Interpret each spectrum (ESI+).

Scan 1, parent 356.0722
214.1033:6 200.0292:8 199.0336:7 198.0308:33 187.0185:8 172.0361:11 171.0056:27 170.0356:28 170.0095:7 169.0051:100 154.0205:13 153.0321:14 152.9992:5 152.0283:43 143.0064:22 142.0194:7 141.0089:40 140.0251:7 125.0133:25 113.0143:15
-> Tentative composition C16H19ClNO4S+. Class: Carboxylic acids and derivatives. RT 3.0 min.
Fragment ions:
  m/z 200.0292 C9H11ClNS+ (C7H8O4 lost)
  m/z 198.0308 C9H9ClNO2+ (C7H10O2S lost)
  m/z 172.0361 C4H11ClNO4+ (C12H8S lost)
  m/z 170.0356 C8H9ClNO+ (C8H10O3S lost)
  m/z 169.0051 C8H6ClO2+ (C8H13NO2S lost)
  m/z 152.9992 C7H5O2S+
  m/z 152.0283 C5H11ClNS+
  m/z 141.0089 C7H6ClO+
  m/z 140.0251 C7H7ClN+
  m/z 113.0143 C6H6Cl+

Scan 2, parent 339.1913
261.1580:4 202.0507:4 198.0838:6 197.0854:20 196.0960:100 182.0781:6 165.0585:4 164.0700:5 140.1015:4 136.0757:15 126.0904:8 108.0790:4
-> Tentative composition C17H27N2O5+. Another ion of the same compound would help confirm this. RT 3.1 min.
Fragment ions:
  m/z 261.1580 C15H21N2O2+ (C2H6O3 lost)
  m/z 196.0960 C10H14NO3+ (C7H13NO2 lost)
  m/z 164.0700 C9H10NO2+ (C8H17NO3 lost)
  m/z 136.0757 C8H10NO+
  m/z 126.0904 C7H12NO+

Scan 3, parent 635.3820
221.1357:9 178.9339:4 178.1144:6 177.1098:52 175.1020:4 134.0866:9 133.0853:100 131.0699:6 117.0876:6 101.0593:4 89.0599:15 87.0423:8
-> Likely HO-PEG14-OH, OCCOCCOCCOCCOCCOCCOCCOCCOCCOCCOCCOCCOCCOCCO (C28H58O15, [M+H]+). Class: Organooxygen compounds. A better scan would help confirm this. RT 3.5 min.
Ranked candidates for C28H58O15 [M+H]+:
  HO-PEG14-OH, OCCOCCOCCOCCOCCOCCOCCOCCOCCOCCOCCOCCOCCOCCO (0.77)
  none of these (0.23)
Fragment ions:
  m/z 133.0853 C6H13O3+ (*CCOCCOCCO)
  m/z 131.0699 C6H11O3+
  m/z 101.0593 C5H9O2+
  m/z 89.0599 C4H9O2+ (*CCOCCO)

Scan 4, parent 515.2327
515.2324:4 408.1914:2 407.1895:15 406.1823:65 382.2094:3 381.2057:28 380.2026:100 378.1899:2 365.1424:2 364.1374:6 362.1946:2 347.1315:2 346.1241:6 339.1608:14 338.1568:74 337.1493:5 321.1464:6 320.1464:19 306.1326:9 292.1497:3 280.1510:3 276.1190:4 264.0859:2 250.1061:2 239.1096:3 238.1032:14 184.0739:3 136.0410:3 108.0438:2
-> Ion C31H32FN2O4+, likely [M+H]+ of C31H31FN2O4; structure open. RT 6.4 min.
Ranked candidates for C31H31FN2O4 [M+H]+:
  CC(C)c1c(C(=O)Nc2ccc(O)cc2)c(-c2ccccc2)c(-c2ccc(F)cc2)n1CCCCC(=O)O (in silico) (0.16)
  none of these (0.84)
Fragment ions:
  m/z 515.2324 C31H32FN2O4+ precursor
  m/z 407.1895 C28H24FN2+ (C3H8O4 lost)
  m/z 346.1241 C22H17FNO2+ (C9H15NO2 lost)
  m/z 338.1568 C21H21FNO2+ (C10H11NO2 lost)
  m/z 276.1190 C19H15FN+
  m/z 238.1032 C16H13FN+

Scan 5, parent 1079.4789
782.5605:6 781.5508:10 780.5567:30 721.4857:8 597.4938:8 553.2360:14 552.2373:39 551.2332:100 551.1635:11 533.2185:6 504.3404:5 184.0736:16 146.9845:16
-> Tentative composition C64H66F2N4NaO8+. Another ion of the same compound would help confirm this. Much of the strong signal is not assigned to this ion. RT 7.1 min.

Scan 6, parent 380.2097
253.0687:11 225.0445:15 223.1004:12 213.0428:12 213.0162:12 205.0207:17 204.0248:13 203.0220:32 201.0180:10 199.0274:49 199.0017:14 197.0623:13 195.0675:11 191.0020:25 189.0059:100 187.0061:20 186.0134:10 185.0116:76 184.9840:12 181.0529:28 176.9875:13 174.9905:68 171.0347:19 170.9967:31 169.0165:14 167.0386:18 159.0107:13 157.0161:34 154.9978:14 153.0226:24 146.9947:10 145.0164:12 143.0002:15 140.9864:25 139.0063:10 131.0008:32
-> Likely metal adduct ion. RT 8.3 min.

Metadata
Organism: Homo sapiens
MS platform: maXis
Material: plasma
Title: S aureus infection biomarkers
